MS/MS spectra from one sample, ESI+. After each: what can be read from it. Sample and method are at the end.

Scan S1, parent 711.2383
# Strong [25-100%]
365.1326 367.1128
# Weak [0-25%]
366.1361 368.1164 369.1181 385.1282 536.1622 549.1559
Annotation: Tentative composition C38H40NaO12+. RT 3.5 min.
Peak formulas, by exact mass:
- m/z 385.1282 C21H21O7+
- m/z 367.1128 C19H20NaO6+
- m/z 365.1326 C29H17+

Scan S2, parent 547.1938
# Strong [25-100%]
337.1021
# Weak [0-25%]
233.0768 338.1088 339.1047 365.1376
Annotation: Formula candidates: C23H35N2O11S+ (score 0.13, explains 83%). RT 3.3 min.

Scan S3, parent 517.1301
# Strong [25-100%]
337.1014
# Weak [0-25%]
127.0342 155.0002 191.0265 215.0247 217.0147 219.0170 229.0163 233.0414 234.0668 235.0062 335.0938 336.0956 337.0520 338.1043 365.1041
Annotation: Formula candidates: C21H29N2O9S2+ (score 0.11, explains 100%). RT 0.3 min.

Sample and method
Organism or sample type: Homo sapiens
Mass spectrometer: maXis
Study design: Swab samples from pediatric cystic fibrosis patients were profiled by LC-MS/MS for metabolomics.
Clinical group: pediatric cystic fibrosis
Method: maXis LC-MS/MS
Study: Pediatric CF samples
